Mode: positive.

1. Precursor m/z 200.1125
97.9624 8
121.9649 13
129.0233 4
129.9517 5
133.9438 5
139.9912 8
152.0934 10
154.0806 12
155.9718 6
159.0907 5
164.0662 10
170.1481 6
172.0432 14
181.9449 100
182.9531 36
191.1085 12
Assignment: Tentative composition C6H18NO6+. Another ion of the same compound would help confirm this. Much of the strong signal is not assigned to this ion. It comes off at 16.2 min. Energy setting: 35.

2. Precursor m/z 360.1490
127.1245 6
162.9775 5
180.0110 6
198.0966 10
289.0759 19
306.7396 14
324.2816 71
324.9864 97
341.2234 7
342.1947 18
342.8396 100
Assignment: Tentative composition C12H26NO11+. A better scan would help confirm this. Much of the strong signal is not assigned to this ion. It comes off at 17.2 min. Energy setting: 35.

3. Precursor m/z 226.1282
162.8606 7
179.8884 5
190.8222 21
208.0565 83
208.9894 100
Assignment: Tentative composition C8H20NO6+. Another ion of the same compound would help confirm this. Much of the strong signal is not assigned to this ion. It comes off at 17.3 min. Energy setting: 35.

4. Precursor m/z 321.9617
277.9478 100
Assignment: Reads as inorganic or metal-containing ion. Confidence 0.65. It comes off at 17.3 min. Energy setting: 35.

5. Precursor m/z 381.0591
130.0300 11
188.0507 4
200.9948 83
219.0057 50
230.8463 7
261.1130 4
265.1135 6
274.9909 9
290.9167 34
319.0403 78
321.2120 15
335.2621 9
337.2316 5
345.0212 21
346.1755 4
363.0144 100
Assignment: Mass differences fit C6H10O5 to 219.0057, C6H12O6 to 200.9948. It comes off at 18.0 min. Energy setting: 35.

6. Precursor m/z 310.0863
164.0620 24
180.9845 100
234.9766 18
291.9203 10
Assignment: Unassigned. It comes off at 18.3 min. Energy setting: 35.

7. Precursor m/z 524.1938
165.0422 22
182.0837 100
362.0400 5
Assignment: Ranked ion formulas (unconfirmed): C20H36N3O9P2+ 0.21. It comes off at 18.9 min. Energy setting: 35.

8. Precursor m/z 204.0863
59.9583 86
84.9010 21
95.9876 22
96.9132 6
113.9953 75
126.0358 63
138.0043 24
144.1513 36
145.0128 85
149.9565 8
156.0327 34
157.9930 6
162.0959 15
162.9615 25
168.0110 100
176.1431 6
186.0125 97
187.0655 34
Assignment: The ion is C8H14NO5+. A better scan would help confirm this. Much of the strong signal is not assigned to this ion. It comes off at 20.0 min. Energy setting: 35.

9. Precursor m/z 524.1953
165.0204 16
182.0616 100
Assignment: Unknown. It comes off at 20.0 min. Energy setting: 35.

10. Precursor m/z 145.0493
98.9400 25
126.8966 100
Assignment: The ion is C6H9O4+. A better scan would help confirm this. Much of the strong signal is not assigned to this ion. The spectrum may be mixed. It comes off at 20.7 min. Energy setting: 35.

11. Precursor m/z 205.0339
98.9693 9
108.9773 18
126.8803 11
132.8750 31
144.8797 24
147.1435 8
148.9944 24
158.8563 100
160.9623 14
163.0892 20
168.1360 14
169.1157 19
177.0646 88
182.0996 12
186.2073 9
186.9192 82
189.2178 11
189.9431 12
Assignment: Tentative composition C7H9O7+. Another ion of the same compound would help confirm this. Much of the strong signal is not assigned to this ion. It comes off at 20.9 min. Energy setting: 35.

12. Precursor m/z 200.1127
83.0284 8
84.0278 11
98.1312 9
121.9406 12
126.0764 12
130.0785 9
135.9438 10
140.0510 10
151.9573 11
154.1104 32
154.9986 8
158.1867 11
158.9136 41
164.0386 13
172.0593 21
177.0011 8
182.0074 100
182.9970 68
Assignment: No annotation. It comes off at 21.9 min. Energy setting: 35.

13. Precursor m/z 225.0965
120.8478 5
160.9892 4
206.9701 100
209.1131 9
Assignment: Reads as siloxane background ion. A better scan would help confirm this. Confidence 0.93. It comes off at 22.1 min. Energy setting: 35.

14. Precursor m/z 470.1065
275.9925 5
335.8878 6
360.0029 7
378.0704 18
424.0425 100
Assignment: Ranked ion formulas (unconfirmed): C15H24N3O12S+ 0.11. It comes off at 22.7 min. Energy setting: 35.

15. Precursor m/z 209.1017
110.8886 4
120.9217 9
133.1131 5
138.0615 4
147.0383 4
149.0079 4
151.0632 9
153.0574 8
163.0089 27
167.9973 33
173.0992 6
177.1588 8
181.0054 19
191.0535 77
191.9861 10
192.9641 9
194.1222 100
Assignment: Tentative composition C8H17O6+. A better scan would help confirm this. Much of the strong signal is not assigned to this ion. It comes off at 22.7 min. Energy setting: 35.

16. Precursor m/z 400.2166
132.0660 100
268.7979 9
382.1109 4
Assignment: Ranked ion formulas (unconfirmed): C16H34NO10+ 0.13. It comes off at 22.9 min. Energy setting: 35.

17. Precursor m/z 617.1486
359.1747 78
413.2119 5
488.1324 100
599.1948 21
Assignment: Ranked ion formulas (unconfirmed): C28H34NaO10S2+ 0.25. It comes off at 23.0 min. Energy setting: 35.

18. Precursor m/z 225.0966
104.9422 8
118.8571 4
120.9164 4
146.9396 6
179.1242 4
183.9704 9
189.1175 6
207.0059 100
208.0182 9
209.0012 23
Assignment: Reads as siloxane background ion. A better scan would help confirm this. Confidence 0.93. It comes off at 23.0 min. Energy setting: 35.

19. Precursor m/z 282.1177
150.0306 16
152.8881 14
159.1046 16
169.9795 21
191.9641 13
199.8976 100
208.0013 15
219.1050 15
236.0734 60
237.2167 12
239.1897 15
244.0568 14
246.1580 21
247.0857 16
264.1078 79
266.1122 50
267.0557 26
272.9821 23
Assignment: Mass differences fit H2O to 264.1078. It comes off at 23.6 min. Energy setting: 35.

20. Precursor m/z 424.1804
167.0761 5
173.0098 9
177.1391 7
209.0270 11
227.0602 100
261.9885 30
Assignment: Unassigned. It comes off at 24.1 min. Energy setting: 35.

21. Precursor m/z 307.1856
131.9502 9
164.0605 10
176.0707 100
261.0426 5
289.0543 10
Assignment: Ranked ion formulas (unconfirmed): C13H27N2O6+ 0.17. It comes off at 24.3 min. Energy setting: 35.

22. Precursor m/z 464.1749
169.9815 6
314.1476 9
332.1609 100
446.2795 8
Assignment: Unknown. It comes off at 24.4 min. Energy setting: 35.

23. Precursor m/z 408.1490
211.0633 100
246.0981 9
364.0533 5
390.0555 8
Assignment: Ranked ion formulas (unconfirmed): C16H26NO11+ 0.17. It comes off at 26.1 min. Energy setting: 35.

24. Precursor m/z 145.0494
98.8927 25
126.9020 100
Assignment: Tentative composition C6H9O4+. Much of the strong signal is not assigned to this ion. It comes off at 26.2 min. Energy setting: 35.

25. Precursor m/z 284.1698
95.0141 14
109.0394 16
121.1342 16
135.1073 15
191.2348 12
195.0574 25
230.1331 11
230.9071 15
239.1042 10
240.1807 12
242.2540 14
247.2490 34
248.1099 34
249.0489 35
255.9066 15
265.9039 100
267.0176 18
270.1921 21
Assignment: Mass differences fit CO2 to 240.1807. It comes off at 27.3 min. Energy setting: 35.

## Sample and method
Listed for the study as a whole: Petroselinum crispum, blank sample
MS platform: LTQ-FT (Thermo Fisher Scientific)
This injection: treatment: greenhouse grown, 34S labeled; tissue: shoot; cultivar: Paramount; organism: Petroselinum crispum
Title: LC-MS analysis of parsley
